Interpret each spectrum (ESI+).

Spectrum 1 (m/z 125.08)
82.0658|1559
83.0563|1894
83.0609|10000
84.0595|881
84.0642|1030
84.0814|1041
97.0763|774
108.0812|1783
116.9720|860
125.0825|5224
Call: Not annotated. It comes off at 9.5 min.

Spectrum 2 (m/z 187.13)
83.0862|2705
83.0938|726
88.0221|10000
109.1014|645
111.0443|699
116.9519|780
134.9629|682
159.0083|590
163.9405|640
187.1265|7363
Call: No confident match or formula. It comes off at 6.8 min.

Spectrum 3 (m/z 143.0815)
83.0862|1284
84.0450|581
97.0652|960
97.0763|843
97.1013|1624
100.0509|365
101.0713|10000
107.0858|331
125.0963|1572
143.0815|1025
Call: Fragments with one fitting formula: 101.0713 C4H9N2O+, 84.0450 C4H6NO+. It comes off at 8.7 min.

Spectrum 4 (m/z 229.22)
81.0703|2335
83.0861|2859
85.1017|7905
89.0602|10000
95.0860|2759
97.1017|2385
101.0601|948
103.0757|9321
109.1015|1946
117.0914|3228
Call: Not annotated. It comes off at 7.7 min.

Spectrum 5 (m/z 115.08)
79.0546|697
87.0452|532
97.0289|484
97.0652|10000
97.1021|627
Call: Not annotated. It comes off at 7.3 min.

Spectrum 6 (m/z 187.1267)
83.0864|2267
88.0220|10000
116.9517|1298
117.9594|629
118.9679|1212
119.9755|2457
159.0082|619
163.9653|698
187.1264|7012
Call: Fragments with one fitting formula: 83.0864 C6H11+. It comes off at 7.1 min.

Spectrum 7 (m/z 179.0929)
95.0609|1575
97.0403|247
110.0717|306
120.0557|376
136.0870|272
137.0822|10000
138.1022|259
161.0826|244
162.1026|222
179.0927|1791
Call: Fragments with one fitting formula: 95.0609 C5H7N2+. It comes off at 8.9 min.

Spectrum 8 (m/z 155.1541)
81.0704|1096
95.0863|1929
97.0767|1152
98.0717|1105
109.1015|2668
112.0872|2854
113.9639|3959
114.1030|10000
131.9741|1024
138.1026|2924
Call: Fragments with one fitting formula: 97.0767 C5H9N2+, 95.0863 C7H11+, 81.0704 C6H9+. It comes off at 8.5 min.

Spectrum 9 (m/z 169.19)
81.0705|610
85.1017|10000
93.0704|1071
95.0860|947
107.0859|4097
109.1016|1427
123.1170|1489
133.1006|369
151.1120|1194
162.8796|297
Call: No annotation. It comes off at 7.3 min.

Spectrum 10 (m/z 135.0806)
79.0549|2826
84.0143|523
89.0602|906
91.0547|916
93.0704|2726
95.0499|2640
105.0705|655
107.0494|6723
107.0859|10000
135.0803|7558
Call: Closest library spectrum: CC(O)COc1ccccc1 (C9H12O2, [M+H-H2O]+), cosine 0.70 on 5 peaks; too weak to name it. Fragments with one fitting formula: 105.0705 C8H9+, 93.0704 C7H9+, 79.0549 C6H7+. It comes off at 7.1 min.

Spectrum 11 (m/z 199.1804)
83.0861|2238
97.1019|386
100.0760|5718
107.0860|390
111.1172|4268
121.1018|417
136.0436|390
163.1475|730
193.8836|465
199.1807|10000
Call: Fragments with one fitting formula: 111.1172 C8H15+, 97.1019 C7H13+, 83.0861 C6H11+. It comes off at 6.9 min.

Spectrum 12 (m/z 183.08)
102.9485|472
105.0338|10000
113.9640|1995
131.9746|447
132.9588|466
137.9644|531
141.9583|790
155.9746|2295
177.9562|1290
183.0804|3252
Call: Unassigned. It comes off at 8.3 min.

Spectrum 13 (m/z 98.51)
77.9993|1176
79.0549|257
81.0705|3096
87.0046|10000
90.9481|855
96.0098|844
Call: Unassigned. It comes off at 7.6 min.

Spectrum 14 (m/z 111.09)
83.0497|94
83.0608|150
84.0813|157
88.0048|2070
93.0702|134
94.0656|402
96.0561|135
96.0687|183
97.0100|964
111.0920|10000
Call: No annotation. It comes off at 9.7 min.

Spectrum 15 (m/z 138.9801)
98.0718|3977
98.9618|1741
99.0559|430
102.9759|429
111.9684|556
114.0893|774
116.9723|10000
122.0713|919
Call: Likely nickel adduct ion: NiC4H5N2+. A better scan would help confirm this. Confidence 0.81. It comes off at 8.0 min.

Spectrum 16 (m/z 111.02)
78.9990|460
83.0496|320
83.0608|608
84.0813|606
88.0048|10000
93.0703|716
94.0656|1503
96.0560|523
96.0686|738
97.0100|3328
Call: Unknown. It comes off at 9.6 min.

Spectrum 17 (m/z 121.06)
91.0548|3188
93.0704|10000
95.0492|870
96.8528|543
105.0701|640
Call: No confident match or formula. It comes off at 7.5 min.

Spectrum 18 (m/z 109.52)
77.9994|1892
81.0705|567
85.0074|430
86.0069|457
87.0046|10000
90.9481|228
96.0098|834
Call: Unassigned. It comes off at 7.5 min.

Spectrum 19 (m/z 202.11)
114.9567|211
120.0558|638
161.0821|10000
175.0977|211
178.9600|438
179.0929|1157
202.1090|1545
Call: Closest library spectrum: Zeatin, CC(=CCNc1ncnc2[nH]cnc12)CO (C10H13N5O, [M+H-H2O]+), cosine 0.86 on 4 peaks; too weak to name it. It comes off at 9.5 min.

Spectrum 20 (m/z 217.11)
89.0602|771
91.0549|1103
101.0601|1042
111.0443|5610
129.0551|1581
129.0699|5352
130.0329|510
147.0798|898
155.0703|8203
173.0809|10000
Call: No confident match or formula. It comes off at 7.3 min.

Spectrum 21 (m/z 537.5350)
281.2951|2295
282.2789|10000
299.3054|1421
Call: Not annotated. It comes off at 8.9 min.

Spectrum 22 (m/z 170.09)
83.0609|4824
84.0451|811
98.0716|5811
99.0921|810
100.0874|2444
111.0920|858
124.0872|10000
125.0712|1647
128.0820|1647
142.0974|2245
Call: Fragments with one fitting formula: 99.0921 C5H11N2+. It comes off at 9.3 min.

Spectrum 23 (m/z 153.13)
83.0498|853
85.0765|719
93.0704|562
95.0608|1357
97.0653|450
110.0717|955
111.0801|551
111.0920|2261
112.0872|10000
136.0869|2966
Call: Not annotated. It comes off at 9.5 min.

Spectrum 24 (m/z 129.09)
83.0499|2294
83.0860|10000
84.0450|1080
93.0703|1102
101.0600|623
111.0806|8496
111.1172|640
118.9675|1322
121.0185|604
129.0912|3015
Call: Fragments with one fitting formula: 84.0450 C4H6NO+, 83.0860 C6H11+. It comes off at 7.4 min.

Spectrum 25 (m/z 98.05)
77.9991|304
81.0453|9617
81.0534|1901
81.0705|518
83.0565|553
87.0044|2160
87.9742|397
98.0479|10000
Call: Fragments with one fitting formula: 81.0453 C4H5N2+. It comes off at 10.0 min.

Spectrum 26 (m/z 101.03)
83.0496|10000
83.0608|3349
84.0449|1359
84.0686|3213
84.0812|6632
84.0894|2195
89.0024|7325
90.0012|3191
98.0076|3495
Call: Unassigned. It comes off at 8.5 min.

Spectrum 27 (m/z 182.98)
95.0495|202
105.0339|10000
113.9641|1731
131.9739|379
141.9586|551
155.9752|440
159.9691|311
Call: Reads as inorganic or metal-containing ion. Confidence 0.80. It comes off at 6.9 min.

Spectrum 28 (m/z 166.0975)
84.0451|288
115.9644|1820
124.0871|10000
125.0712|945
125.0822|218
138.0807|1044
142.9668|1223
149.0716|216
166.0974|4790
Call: No annotation. It comes off at 7.7 min.

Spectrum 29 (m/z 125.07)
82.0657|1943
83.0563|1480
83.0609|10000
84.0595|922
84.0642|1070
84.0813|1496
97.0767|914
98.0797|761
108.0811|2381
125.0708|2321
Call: Fragments with one fitting formula: 97.0767 C5H9N2+, 83.0609 C4H7N2+, 82.0657 C5H8N+. It comes off at 9.4 min.

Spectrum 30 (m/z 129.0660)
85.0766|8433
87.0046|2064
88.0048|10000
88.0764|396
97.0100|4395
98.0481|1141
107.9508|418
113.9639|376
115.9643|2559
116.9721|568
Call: Fragments with one fitting formula: 85.0766 C4H9N2+. It comes off at 8.7 min.

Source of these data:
Instrument: Q Exactive
Study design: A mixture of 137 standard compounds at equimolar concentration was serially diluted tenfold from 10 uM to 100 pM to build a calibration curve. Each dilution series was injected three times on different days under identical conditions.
Material: mixture of 137 standard compounds
Method: Q Exactive
Dose: 1 nM
Run type: standard
Data set: 137 Standarts QE No Background
Repository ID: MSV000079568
